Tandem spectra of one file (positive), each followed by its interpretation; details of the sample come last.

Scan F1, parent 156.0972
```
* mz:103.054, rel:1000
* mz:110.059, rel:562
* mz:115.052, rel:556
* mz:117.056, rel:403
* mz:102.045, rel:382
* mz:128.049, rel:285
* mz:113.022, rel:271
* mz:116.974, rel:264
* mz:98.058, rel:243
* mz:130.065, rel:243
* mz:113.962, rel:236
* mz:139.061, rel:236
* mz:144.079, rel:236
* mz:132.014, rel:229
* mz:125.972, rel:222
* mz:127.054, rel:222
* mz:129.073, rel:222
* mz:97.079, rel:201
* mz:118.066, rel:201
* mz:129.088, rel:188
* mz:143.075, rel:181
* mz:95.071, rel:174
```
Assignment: Precursor loses HCN to 129.088. RT 237 s.

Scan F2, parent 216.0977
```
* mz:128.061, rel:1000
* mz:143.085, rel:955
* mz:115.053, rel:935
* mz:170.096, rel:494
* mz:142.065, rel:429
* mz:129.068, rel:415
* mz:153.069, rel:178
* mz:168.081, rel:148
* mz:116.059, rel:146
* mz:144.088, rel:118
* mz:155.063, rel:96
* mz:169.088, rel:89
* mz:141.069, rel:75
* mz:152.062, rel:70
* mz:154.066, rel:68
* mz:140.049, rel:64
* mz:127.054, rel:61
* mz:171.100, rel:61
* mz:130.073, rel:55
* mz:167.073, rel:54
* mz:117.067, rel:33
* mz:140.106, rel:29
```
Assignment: C13H14NO2+; most likely C13H13NO2 as [M+H]+. No structure assigned. (p = 0.78). RT 256 s.
Annotated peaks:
115.053 = C9H7+
127.054 = C10H7+ (C3H7NO2 lost)
129.068 = C10H9+ (C3H5NO2 lost)
140.049 = C10H6N+ (C3H8O2 lost)
141.069 = C11H9+ (C2H5NO2 lost)
142.065 = C10H8N+ (C3H6O2 lost)
143.085 = C11H11+ (C2H3NO2 lost)
153.069 = C12H9+ (CH5NO2 lost)
154.066 = C11H8N+ (C2H6O2 lost)
168.081 = C12H10N+ (CH4O2 lost)
170.096 = C12H12N+ (CH2O2 lost)

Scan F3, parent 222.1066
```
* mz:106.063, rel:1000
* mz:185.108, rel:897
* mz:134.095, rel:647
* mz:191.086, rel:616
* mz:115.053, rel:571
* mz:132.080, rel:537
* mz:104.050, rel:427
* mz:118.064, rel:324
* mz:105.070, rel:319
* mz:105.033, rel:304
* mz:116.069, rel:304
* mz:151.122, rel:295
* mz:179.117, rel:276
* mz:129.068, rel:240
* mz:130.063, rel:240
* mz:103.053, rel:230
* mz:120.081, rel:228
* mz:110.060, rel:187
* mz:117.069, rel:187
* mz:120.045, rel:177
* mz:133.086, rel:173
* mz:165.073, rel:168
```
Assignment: Low-mass fragments fit 116.069 C5H10NO2+. RT 234 s.

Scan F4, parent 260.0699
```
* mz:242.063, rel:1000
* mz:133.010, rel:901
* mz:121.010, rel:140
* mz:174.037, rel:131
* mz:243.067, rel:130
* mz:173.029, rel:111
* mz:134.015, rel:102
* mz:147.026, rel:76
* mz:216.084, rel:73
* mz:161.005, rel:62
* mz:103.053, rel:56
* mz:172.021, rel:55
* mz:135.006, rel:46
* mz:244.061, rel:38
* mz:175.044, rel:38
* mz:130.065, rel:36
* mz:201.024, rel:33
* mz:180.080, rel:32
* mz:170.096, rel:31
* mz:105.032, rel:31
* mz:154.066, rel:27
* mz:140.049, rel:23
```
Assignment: [M+H]+ of C14H13NO2S; best candidate, uncertain: O=C(O)c1nc(CC2CC2)sc1-c1ccccc1. Likely class: Azoles. (p = 0.58). RT 179 s.
Annotated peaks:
103.053 = C8H7+
121.010 = C7H5S+
133.010 = C8H5S+
147.026 = C9H7S+
161.005 = C9H5OS+ (C5H9NO lost)
172.021 = C10H6NS+ (C4H8O2 lost)
174.037 = C10H8NS+ (C4H6O2 lost)
216.084 = C13H14NS+ (CO2 lost)
242.063 = C14H12NOS+ (H2O lost)
Possible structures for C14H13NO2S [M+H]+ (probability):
0.58 O=C(O)c1nc(CC2CC2)sc1-c1ccccc1
0.08 O=C(O)c1sc(CC2CC2)nc1-c1ccccc1
0.07 CC1CC1c1nc(-c2ccccc2)c(C(=O)O)s1
0.27 other

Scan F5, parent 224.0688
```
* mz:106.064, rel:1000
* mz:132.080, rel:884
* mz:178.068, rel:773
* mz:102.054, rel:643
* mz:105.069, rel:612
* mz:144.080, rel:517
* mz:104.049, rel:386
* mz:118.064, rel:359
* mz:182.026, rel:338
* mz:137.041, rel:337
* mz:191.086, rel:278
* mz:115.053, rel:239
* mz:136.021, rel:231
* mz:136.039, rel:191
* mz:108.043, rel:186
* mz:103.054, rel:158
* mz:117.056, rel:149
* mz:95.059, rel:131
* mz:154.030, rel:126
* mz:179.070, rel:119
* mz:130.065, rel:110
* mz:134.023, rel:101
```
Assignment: Tentative composition C12H11NNaO2+. Another ion of the same compound would help confirm this. (p = 0.75). RT 195 s.
Annotated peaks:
102.054 = C4H8NO2+
103.054 = C8H7+
104.049 = C7H6N+
105.069 = C8H9+
106.064 = C7H8N+
108.043 = C6H6NO+
115.053 = C9H7+
130.065 = C9H8N+ (C3H3NaO2 lost)
132.080 = C9H10N+ (C3HNaO2 lost)
134.023 = C7H4NO2+ (C5H7Na lost)
136.039 = C7H6NO2+ (C5H5Na lost)

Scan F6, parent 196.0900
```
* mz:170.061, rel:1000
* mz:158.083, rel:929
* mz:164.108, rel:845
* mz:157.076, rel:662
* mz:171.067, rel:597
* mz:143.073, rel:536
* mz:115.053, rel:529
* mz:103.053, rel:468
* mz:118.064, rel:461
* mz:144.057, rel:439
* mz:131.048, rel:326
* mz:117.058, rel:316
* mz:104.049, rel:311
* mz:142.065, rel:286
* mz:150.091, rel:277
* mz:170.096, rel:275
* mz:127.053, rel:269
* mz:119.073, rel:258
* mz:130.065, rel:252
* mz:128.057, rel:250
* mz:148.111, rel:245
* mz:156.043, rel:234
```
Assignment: No annotation. RT 242 s.

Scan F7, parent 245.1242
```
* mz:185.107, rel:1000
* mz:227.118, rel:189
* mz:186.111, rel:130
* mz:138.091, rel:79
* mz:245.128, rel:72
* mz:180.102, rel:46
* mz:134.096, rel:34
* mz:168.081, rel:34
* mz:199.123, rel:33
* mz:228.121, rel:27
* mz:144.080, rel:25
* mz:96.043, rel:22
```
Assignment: Tentative composition C14H17N2O2+. This scan alone may not settle the call. (p = 0.61). RT 235 s.
Annotated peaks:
138.091 = C8H12NO+
180.102 = C10H14NO2+ (C4H3N lost)
185.107 = C12H13N2+ (C2H4O2 lost)
227.118 = C14H15N2O+ (H2O lost)
245.128 = precursor

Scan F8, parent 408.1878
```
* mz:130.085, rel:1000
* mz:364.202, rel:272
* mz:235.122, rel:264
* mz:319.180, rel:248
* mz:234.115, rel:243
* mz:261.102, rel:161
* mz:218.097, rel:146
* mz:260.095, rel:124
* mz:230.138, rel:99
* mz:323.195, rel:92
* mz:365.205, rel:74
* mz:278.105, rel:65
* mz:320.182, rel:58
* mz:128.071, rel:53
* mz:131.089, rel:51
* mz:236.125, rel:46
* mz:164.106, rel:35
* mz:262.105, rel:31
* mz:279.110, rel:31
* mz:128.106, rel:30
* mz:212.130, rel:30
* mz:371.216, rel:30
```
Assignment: Formula candidates: C23H26N3O4+ 0.30. RT 209 s.

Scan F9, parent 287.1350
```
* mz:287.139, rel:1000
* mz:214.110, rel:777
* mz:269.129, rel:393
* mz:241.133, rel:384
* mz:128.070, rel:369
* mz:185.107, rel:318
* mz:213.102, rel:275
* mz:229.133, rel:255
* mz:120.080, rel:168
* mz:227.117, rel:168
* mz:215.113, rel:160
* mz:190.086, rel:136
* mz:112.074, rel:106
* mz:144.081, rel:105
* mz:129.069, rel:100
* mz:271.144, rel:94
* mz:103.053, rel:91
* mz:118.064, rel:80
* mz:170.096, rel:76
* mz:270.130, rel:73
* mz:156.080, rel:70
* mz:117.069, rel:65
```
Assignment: Formula candidates: C16H19N2O3+ 0.60. The first would be C16H18N2O3 as [M+H]+. Under C16H19N2O3+: assigned ions: 269.129 C16H17N2O2+, 241.133 C15H17N2O+, 229.133 C14H17N2O+, 227.117 C14H15N2O+, 213.102 C13H13N2O+, 190.086 C11H12NO2+, 185.107 C12H13N2+, 170.096 C12H12N+, 156.080 C11H10N+, 129.069 C10H9+, 128.070 C6H10NO2+, 120.080 C8H10N+, 118.064 C8H8N+, 117.069 C9H9+, 112.074 C6H10NO+, 103.053 C8H7+. RT 219 s.

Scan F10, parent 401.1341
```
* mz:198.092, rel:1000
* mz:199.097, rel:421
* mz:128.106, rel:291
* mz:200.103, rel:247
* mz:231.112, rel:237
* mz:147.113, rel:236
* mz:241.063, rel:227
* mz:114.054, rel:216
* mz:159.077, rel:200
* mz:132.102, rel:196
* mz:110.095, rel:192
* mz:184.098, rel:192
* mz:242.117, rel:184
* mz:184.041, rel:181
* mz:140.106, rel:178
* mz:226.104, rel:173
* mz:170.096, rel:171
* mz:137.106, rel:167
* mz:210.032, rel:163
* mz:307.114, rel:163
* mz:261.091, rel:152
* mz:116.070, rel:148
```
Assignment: Formula candidates: C20H21N2O7+ 0.12. Low-mass fragments fit 116.070 C5H10NO2+. RT 243 s.

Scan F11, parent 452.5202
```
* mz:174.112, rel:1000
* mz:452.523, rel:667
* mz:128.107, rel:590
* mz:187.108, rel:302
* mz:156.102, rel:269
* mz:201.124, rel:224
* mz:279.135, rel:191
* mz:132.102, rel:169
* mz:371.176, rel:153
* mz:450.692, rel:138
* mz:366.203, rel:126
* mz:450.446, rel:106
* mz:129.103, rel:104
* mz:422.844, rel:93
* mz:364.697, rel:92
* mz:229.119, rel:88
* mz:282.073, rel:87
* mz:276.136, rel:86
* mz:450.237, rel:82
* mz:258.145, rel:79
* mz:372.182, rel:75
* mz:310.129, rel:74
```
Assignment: No confident match or formula. RT 232 s.

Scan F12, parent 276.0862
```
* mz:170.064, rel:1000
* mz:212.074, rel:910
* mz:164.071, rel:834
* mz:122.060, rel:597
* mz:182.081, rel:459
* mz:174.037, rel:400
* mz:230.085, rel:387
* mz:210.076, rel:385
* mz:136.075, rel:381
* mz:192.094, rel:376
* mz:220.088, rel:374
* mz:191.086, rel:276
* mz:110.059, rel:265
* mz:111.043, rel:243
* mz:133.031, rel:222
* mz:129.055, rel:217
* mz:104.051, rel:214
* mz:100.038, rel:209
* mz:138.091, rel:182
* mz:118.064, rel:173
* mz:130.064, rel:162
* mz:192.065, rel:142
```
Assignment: Formula candidates: C11H18NO5S+ 0.09. RT 257 s.

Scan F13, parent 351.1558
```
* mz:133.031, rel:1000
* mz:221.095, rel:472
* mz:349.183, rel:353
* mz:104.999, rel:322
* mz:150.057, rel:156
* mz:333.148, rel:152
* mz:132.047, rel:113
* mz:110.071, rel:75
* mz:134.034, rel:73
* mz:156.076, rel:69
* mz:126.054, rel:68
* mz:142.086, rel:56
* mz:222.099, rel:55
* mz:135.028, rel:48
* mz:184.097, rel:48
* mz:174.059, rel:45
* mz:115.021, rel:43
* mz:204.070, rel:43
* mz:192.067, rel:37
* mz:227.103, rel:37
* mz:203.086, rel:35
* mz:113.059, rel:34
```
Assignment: Tentative composition C14H27N2O6S+. (p = 0.53). RT 228 s.
Annotated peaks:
104.999 = C3H5O2S+
115.021 = C5H7OS+
126.054 = C6H8NO2+
132.047 = C5H10NOS+
133.031 = C5H9O2S+
135.028 = C4H7O5+
142.086 = C7H12NO2+
150.057 = C5H12NO2S+
174.059 = C7H12NO2S+
184.097 = C9H14NO3+
221.095 = C8H17N2O3S+
333.148 = C14H25N2O5S+ (H2O lost)

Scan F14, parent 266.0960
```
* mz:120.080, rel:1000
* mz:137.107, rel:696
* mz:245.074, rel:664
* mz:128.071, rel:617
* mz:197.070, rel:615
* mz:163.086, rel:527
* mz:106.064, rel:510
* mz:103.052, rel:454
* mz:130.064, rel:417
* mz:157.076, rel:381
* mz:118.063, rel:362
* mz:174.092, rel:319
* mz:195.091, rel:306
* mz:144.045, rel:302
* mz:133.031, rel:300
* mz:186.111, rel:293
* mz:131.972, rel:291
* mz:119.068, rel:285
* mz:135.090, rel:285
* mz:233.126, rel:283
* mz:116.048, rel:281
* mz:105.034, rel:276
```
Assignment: Low-mass fragments fit 119.068 C5H11O3+. RT 231 s.

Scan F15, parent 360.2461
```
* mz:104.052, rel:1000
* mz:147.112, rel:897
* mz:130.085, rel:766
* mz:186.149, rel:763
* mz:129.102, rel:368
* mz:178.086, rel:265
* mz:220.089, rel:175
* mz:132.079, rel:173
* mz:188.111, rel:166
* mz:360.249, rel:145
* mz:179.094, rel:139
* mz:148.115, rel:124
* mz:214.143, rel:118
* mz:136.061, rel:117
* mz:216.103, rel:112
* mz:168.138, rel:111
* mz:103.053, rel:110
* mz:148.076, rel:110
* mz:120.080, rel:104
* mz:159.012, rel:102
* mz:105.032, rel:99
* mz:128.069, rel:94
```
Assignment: No annotation. RT 253 s.

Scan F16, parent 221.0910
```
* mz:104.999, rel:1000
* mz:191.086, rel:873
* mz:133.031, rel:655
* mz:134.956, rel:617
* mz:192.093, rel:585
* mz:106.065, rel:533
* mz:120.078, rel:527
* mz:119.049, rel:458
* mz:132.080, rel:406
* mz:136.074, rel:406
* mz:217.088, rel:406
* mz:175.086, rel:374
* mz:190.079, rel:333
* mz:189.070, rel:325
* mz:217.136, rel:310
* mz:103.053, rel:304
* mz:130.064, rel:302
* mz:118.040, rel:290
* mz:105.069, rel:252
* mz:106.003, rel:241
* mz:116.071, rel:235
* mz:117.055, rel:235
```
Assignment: Tentative composition C11H13N2O3+. This scan alone may not settle the call. Much of the strong signal is not assigned to this ion. RT 218 s.

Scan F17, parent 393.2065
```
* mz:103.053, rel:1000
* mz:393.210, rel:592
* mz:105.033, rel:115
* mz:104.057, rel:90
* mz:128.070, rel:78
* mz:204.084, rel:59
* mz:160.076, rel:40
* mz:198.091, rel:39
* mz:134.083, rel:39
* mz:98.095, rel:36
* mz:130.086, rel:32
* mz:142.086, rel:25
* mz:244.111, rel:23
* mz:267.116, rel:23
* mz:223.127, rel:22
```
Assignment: No annotation. RT 254 s.

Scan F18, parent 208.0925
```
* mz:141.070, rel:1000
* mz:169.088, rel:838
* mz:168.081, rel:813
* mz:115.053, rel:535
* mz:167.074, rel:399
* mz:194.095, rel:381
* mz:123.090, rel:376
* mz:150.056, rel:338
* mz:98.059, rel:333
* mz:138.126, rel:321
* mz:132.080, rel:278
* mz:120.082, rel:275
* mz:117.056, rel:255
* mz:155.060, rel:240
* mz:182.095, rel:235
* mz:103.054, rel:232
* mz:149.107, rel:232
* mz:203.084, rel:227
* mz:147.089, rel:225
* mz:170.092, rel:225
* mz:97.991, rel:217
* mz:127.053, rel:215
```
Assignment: No confident match or formula. RT 239 s.

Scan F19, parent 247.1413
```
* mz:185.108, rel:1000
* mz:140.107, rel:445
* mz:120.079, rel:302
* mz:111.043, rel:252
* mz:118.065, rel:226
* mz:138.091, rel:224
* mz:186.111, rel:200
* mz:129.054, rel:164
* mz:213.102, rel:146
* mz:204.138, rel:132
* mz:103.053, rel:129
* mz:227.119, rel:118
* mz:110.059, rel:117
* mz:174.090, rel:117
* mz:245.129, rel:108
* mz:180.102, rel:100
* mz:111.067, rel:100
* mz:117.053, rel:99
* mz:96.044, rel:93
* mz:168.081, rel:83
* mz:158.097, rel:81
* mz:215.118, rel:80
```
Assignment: Formula candidates: C14H19N2O2+ 0.27. Precursor loses HNCO to 204.138. RT 249 s.

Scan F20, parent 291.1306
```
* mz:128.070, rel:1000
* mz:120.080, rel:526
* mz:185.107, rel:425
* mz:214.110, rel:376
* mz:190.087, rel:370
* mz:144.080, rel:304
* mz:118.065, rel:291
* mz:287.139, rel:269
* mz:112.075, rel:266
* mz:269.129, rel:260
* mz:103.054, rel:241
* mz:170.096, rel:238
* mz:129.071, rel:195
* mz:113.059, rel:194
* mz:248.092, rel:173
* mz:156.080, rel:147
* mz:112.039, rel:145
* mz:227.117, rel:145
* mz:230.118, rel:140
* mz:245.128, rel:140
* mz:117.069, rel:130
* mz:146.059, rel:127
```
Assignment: Reads as calcium adduct ion (CaC12H27O3S+). (p = 0.52). RT 216 s.

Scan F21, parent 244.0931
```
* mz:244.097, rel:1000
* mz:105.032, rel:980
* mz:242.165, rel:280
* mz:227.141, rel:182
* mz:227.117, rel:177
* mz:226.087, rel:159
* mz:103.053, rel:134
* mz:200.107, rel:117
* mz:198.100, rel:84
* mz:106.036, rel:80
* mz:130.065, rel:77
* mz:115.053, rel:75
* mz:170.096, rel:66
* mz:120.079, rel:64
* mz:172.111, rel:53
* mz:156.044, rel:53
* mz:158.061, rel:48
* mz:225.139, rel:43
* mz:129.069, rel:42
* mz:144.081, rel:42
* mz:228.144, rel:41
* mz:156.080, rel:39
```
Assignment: Formula candidates: C14H14NO3+ 0.82. The first would be C14H13NO3 as [M+H]+. Under C14H14NO3+: main product ions: 226.087 C14H12NO2+, 200.107 C13H14NO+, 172.111 C12H14N+, 170.096 C12H12N+, 156.080 C11H10N+, 156.044 C10H6NO+, 130.065 C9H8N+, 129.069 C10H9+, 120.079 C8H10N+, 115.053 C9H7+, 105.032 C7H5O+, 103.053 C8H7+. RT 206 s.

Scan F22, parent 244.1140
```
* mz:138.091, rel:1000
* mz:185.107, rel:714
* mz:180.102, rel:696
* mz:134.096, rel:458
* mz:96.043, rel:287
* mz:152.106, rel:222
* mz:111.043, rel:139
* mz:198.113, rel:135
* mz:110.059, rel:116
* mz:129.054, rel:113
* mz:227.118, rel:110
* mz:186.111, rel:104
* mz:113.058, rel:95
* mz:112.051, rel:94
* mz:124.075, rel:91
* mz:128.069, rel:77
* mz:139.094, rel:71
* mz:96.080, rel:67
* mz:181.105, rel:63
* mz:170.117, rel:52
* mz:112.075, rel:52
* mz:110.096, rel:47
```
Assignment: Tentative composition C11H18NO5+. The call may need more than this one scan. (p = 0.61). RT 230 s.
Annotated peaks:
96.043 = C5H6NO+
96.080 = C6H10N+
110.059 = C6H8NO+
110.096 = C7H12N+
111.043 = C6H7O2+
112.075 = C6H10NO+
113.058 = C6H9O2+
124.075 = C7H10NO+
128.069 = C6H10NO2+
129.054 = C6H9O3+
134.096 = C9H12N+
138.091 = C8H12NO+
152.106 = C9H14NO+ (C2H4O4 lost)
170.117 = C9H16NO2+ (C2H2O3 lost)
180.102 = C10H14NO2+ (CH2O2 + H2O lost)
198.113 = C10H16NO3+ (CH2O2 lost)

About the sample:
Organism or sample type: Photorhabdus or Xenorhabdus
Mass spectrometer: impact
Preparation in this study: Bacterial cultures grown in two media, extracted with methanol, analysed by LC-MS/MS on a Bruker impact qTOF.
Extract: methanol
Material: bacterial culture extract
Method: Bruker impact qTOF LC-MS/MS
Dataset: PhotoXeno Thai screen
Tags: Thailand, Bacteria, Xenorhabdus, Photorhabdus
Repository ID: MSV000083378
